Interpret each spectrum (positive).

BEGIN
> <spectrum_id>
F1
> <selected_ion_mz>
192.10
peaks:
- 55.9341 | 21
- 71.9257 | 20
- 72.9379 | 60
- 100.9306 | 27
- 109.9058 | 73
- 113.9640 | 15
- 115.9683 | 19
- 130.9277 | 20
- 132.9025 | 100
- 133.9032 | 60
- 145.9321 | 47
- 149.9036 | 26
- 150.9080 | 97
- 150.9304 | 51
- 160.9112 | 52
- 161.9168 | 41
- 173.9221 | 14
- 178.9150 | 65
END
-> Reads as inorganic or metal-containing ion. (p = 0.80). Retention time: 1174 s.

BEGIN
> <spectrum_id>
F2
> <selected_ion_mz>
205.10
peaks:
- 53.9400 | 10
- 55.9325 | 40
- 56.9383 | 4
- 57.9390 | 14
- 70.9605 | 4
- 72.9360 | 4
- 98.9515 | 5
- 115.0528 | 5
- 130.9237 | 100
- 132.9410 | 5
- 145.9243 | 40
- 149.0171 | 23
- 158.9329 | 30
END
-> Reads as inorganic or metal-containing ion. (p = 0.80). Retention time: 1175 s.

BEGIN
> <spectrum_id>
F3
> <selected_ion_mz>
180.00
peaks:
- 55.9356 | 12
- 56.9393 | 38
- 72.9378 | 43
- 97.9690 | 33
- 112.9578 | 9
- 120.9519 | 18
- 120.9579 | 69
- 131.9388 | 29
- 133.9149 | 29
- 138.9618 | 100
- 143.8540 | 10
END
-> Reads as inorganic or metal-containing ion. A better scan would help confirm this. (p = 0.78). Retention time: 1175 s.

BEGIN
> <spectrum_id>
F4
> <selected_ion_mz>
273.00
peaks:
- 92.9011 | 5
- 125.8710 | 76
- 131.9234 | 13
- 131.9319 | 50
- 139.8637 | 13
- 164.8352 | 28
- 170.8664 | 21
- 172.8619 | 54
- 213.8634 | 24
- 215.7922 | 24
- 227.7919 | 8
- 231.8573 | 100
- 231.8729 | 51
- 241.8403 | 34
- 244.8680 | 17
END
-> Reads as inorganic or metal-containing ion. A better scan would help confirm this. (p = 0.78). Retention time: 1176 s.

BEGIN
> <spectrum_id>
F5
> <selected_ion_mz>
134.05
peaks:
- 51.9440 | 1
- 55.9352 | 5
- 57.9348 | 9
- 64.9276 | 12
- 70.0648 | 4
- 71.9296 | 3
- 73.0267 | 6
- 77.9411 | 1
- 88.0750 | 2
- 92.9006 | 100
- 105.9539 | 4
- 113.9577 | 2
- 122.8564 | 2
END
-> Reads as inorganic or metal-containing ion. (p = 0.80). Retention time: 1174 s.

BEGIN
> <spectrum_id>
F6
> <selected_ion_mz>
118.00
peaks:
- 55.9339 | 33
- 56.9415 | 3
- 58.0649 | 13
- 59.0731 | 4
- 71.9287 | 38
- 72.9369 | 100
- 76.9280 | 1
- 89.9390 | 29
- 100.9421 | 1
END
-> Reads as inorganic or metal-containing ion. (p = 0.80). Retention time: 1175 s.

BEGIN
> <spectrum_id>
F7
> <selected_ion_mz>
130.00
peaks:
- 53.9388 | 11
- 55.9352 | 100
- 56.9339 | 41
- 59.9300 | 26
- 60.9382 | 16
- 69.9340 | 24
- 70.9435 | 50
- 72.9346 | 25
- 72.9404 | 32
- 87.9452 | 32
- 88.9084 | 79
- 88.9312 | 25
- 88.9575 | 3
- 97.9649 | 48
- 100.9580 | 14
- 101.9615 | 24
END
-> Reads as inorganic or metal-containing ion. (p = 0.80). Retention time: 1175 s.

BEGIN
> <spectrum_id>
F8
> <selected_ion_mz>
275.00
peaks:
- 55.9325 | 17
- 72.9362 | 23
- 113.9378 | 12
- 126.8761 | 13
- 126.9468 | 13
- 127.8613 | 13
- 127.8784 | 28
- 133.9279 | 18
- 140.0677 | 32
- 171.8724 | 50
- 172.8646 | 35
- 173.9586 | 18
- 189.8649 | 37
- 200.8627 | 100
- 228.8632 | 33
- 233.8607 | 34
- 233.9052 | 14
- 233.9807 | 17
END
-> Reads as inorganic or metal-containing ion. A better scan would help confirm this. (p = 0.78). Retention time: 1176 s.

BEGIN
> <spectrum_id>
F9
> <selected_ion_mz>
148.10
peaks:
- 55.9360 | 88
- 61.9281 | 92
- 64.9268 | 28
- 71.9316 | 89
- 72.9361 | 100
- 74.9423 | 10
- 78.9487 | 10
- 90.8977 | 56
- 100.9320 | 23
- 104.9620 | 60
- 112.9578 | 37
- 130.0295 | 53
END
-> Reads as inorganic or metal-containing ion. A better scan would help confirm this. (p = 0.78). Retention time: 1177 s.

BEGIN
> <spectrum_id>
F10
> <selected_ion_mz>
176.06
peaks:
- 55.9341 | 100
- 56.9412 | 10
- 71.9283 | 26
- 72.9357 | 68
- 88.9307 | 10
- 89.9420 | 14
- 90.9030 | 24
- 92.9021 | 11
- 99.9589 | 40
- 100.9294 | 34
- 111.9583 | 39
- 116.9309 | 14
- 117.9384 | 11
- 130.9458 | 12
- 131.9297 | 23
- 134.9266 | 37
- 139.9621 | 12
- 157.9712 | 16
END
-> Reads as inorganic or metal-containing ion. (p = 0.80). Retention time: 1176 s.

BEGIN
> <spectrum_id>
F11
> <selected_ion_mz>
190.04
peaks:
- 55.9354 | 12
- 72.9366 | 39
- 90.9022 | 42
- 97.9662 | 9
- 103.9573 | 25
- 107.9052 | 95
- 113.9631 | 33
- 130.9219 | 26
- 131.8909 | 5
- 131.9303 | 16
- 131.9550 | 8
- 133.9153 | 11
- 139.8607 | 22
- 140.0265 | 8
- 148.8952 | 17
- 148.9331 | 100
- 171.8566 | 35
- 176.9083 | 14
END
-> Reads as inorganic or metal-containing ion. (p = 0.80). Retention time: 1174 s.

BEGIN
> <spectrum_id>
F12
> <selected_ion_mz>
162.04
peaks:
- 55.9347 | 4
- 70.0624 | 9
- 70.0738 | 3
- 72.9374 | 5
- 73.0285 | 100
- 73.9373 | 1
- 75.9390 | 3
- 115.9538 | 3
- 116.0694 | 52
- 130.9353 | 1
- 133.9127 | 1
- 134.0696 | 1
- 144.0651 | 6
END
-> By mass alone: 73.0285 C3H5O2+. Retention time: 1176 s.

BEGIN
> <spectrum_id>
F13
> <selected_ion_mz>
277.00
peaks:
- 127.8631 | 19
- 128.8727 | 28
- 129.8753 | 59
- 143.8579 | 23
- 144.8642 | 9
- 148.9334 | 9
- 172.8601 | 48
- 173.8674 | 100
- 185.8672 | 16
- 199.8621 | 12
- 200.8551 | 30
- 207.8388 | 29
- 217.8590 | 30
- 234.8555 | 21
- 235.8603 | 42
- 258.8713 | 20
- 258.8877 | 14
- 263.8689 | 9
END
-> Reads as inorganic or metal-containing ion. A better scan would help confirm this. (p = 0.78). Retention time: 1175 s.

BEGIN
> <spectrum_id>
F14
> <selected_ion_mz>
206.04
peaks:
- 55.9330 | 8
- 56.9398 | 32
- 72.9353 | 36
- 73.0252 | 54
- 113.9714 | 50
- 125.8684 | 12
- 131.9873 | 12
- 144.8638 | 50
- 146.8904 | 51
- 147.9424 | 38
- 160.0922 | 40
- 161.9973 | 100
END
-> Reads as inorganic or metal-containing ion. A better scan would help confirm this. (p = 0.78). Retention time: 1176 s.

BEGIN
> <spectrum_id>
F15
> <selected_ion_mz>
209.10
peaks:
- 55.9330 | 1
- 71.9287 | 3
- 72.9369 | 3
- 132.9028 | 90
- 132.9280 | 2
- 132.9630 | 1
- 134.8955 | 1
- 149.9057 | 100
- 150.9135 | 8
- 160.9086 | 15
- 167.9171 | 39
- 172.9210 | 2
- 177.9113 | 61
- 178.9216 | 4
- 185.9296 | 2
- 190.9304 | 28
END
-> Reads as inorganic or metal-containing ion. (p = 0.80). Retention time: 1175 s.

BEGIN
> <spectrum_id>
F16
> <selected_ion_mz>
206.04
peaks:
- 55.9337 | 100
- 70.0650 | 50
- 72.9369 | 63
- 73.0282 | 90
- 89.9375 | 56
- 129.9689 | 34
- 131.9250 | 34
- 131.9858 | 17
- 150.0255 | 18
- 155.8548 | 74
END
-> Reads as inorganic or metal-containing ion. A better scan would help confirm this. (p = 0.78). Retention time: 1174 s.

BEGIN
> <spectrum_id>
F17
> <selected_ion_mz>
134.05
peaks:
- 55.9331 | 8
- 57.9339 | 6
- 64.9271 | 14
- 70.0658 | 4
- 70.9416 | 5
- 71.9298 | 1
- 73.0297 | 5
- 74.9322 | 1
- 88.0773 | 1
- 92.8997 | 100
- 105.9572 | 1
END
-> Reads as inorganic or metal-containing ion. (p = 0.80). Retention time: 1177 s.

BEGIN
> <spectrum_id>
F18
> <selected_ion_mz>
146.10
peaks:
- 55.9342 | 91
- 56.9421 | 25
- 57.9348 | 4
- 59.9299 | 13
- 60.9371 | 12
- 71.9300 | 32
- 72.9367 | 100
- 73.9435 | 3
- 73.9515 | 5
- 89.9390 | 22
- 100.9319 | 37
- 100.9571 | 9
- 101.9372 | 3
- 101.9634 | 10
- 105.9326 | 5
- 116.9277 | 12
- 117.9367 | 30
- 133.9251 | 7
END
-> Reads as inorganic or metal-containing ion. (p = 0.80). Retention time: 1174 s.

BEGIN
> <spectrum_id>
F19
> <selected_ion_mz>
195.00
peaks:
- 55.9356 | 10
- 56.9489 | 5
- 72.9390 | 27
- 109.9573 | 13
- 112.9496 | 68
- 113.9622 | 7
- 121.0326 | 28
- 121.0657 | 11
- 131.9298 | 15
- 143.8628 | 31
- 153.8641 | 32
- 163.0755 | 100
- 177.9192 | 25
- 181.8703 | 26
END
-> Reads as inorganic or metal-containing ion. A better scan would help confirm this. (p = 0.78). Retention time: 1175 s.

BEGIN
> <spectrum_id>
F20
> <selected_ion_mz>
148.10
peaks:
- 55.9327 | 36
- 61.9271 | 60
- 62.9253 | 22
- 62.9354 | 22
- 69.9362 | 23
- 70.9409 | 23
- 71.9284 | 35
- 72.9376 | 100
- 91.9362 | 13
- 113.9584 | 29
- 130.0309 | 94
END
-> Reads as inorganic or metal-containing ion. A better scan would help confirm this. (p = 0.78). Retention time: 1174 s.

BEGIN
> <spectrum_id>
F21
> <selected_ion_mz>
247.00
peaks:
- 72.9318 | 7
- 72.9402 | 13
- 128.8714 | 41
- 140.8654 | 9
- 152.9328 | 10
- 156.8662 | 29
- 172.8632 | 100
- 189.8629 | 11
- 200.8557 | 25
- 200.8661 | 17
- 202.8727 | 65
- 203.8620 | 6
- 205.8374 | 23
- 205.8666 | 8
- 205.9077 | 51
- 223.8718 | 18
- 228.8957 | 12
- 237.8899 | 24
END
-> Reads as inorganic or metal-containing ion. (p = 0.80). Retention time: 1176 s.

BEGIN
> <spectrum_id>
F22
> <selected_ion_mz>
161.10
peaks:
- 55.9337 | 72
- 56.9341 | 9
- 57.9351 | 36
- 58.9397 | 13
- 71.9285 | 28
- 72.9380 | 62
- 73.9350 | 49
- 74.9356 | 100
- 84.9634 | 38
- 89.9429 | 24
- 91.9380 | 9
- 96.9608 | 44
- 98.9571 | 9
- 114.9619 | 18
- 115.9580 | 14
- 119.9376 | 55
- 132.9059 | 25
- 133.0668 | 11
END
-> Reads as inorganic or metal-containing ion. (p = 0.80). Retention time: 1175 s.

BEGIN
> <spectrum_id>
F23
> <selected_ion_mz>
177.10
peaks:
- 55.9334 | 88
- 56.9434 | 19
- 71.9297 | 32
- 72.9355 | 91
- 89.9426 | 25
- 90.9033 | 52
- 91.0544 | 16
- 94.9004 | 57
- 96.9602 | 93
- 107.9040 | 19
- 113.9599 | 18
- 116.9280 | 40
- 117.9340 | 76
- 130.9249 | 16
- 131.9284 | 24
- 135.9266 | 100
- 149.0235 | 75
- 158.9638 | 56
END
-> Reads as inorganic or metal-containing ion. (p = 0.80). Retention time: 1175 s.

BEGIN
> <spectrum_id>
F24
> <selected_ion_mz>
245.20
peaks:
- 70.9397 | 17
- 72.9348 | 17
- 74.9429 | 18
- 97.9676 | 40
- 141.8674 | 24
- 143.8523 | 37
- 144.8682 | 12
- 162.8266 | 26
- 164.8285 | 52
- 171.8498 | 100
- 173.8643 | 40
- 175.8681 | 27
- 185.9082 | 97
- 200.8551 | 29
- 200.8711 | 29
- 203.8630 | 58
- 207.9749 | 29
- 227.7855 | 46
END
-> Reads as inorganic or metal-containing ion. A better scan would help confirm this. (p = 0.78). Retention time: 1175 s.

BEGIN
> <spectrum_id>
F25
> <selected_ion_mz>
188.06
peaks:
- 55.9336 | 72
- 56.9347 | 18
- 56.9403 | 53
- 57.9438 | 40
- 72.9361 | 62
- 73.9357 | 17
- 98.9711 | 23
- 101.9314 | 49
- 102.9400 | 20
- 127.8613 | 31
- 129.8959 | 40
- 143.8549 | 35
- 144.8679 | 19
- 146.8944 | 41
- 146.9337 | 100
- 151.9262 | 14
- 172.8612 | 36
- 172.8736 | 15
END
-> Reads as inorganic or metal-containing ion. A better scan would help confirm this. (p = 0.78). Retention time: 1176 s.

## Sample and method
Sample origin: Mus musculus
Acquired on: ABI Sciex 5600 TripleTOF
This injection: material: serum; genotype: Ahr heterozygous (Ahr+/-); treatment: none (chow diet); chromatography: Reversed phase; ACQUITY UPLC BEH C18 (100 x 2.1mm,1.7um)
Title: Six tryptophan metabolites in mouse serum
